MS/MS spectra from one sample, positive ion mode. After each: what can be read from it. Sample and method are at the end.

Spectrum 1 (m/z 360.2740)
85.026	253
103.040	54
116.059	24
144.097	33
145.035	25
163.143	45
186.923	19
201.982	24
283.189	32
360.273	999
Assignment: Likely formula C19H37NO5 ([M+H]+, ion C19H38NO5+). Retention 6.4 min.

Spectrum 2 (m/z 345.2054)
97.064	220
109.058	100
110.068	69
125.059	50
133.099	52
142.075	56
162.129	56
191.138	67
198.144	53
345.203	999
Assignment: Composition C21H29O4+; not identified further. Retention 6.4 min.

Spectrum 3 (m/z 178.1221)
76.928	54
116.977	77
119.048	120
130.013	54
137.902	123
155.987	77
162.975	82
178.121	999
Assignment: Tentative composition C11H16NO+. Retention 6.9 min.

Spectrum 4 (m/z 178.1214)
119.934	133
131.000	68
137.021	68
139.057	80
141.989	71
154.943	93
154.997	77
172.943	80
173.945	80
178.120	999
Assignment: Tentative composition C11H16NO+. This scan alone may not settle the call. Retention 6.9 min.

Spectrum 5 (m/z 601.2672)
239.115	78
240.126	57
271.147	86
285.121	58	C16H17N2O3+
299.139	999
300.144	397
301.134	58
301.159	56
303.134	242	C16H19N2O4+
601.260	174	C33H37N4O7+ (precursor)
Assignment: Likely formula C33H36N4O7 ([M+H]+, ion C33H37N4O7+). Likely class: Tetrapyrroles and derivatives. Retention 6.7 min.

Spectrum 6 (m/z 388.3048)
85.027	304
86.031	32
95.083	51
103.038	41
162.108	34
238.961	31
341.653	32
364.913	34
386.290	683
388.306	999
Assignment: By mass alone: 103.038 C4H7O3+, 85.027 C4H5O2+. Retention 6.7 min.

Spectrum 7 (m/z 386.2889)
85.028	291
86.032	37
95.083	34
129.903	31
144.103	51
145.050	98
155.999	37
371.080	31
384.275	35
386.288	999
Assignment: Tentative composition C21H40NO5+. Retention 6.9 min.

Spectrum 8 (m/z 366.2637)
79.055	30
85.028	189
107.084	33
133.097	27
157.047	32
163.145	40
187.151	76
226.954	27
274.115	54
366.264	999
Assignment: Tentative composition C21H36NO4+. Retention 6.8 min.

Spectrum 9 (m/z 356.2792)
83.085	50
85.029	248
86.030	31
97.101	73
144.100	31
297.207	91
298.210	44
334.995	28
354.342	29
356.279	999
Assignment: Composition C20H38NO4+; not identified further. Retention 7.2 min.

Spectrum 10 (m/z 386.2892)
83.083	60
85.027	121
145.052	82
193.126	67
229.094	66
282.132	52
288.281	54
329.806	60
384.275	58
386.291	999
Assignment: Unknown. Retention 6.7 min.

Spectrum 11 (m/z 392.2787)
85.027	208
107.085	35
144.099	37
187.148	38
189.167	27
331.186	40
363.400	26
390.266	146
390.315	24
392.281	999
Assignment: By mass alone: 107.085 C8H11+, 85.027 C4H5O2+. Retention 7.2 min.

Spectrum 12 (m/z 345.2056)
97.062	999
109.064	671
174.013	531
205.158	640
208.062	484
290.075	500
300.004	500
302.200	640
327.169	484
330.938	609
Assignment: Not annotated. Retention 6.5 min.

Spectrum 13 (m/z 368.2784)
81.069	49	C6H9+
85.028	400	C4H5O2+
95.085	22	C7H11+
121.097	29
123.114	43
144.096	50
157.049	28	C7H9O4+
189.167	24
213.114	23
368.278	999	C21H38NO4+ (precursor)
Assignment: Composition C21H38NO4+; not identified further. This scan alone may not settle the call. Retention 7.1 min.

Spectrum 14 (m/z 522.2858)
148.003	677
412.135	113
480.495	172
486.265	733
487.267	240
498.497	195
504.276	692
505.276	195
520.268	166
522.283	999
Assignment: Composition C26H45NNaO6S+; not identified further. This scan alone may not settle the call. Retention 6.4 min.

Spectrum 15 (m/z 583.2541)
242.107	16
251.115	14	C16H15N2O+
253.136	41	C9H21N2O6+
297.123	270	C17H17N2O3+
298.126	79
299.139	26	C17H19N2O3+
311.125	18
398.115	15
565.258	17
583.255	999	C33H35N4O6+ (precursor)
Assignment: Likely formula C33H34N4O6 ([M+H]+, ion C33H35N4O6+). Retention 6.7 min.

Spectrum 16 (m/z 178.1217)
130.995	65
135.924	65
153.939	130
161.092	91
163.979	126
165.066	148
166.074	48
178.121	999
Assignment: Tentative composition C11H16NO+. Retention 7.0 min.

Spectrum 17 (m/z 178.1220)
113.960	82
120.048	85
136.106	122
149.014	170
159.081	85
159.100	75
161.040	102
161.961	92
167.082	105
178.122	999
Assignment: Tentative composition C11H16NO+. Retention 6.7 min.

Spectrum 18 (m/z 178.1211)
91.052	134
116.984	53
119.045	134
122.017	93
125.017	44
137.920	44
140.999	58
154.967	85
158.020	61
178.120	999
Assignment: Composition C11H16NO+; not identified further. This scan alone may not settle the call. Retention 7.1 min.

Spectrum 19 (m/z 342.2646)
85.028	600	C4H5O2+
132.956	38
136.930	34
145.102	41
169.045	37
187.029	38
283.125	45
283.189	130	C16H27O4+
321.105	40
342.261	999	C19H36NO4+ (precursor)
Assignment: Tentative composition C19H36NO4+. Likely class: Fatty Acyls. Retention 6.7 min.

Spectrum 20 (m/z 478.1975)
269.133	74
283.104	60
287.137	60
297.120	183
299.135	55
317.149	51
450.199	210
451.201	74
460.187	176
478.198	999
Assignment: Ranked ion formulas (unconfirmed): C21H33N3NaO6S+, score 0.14. Mass differences fit H2O to 460.187. Retention 7.1 min.

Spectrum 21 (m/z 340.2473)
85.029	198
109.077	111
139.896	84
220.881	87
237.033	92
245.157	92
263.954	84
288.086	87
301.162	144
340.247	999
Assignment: Tentative composition C19H34NO4+. Retention 6.5 min.

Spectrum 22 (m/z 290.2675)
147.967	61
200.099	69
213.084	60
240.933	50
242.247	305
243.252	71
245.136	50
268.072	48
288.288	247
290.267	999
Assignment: Tentative composition C16H36NO3+. This scan alone may not settle the call. Retention 6.9 min.

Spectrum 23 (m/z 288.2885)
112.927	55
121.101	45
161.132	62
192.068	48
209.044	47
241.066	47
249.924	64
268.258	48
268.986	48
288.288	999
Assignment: Composition C17H38NO2+; not identified further. This scan alone may not settle the call. Retention 7.1 min.

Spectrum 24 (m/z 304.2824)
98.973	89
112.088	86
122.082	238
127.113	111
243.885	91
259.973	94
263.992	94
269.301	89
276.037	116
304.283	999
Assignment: Tentative composition C17H38NO3+. This scan alone may not settle the call. Retention 7.1 min.

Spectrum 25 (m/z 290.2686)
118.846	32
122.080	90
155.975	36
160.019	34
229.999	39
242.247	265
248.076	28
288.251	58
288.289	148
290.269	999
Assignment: By mass alone: 122.080 C4H12NO3+. Retention 6.8 min.

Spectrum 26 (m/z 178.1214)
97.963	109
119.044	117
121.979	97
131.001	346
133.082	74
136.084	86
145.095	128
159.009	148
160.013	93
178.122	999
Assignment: Composition C11H16NO+; not identified further. This scan alone may not settle the call. Retention 7.1 min.

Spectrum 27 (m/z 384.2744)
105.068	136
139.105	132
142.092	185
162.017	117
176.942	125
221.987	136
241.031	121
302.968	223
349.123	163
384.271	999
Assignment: Tentative composition C21H38NO5+. This scan alone may not settle the call. Retention 6.5 min.

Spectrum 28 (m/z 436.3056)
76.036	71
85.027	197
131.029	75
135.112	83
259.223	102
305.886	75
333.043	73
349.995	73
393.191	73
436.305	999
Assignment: Tentative composition C25H42NO5+. Retention 7.1 min.

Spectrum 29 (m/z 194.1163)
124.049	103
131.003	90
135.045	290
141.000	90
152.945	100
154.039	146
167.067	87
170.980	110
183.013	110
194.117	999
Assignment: Tentative composition C11H16NO2+. This scan alone may not settle the call. Retention 6.9 min.

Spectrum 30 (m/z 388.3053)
85.027	231	C4H5O2+
103.037	15	C4H7O3+
122.102	9
144.103	26
145.047	38
191.174	12
209.186	19
301.015	10
311.222	16
388.305	999	C21H42NO5+ (precursor)
Assignment: Tentative composition C21H42NO5+. This scan alone may not settle the call. Retention 7.2 min.

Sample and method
Organism: Mus musculus
Mass spectrometer: maXis
Title: CalTech murine model autism study
Keywords: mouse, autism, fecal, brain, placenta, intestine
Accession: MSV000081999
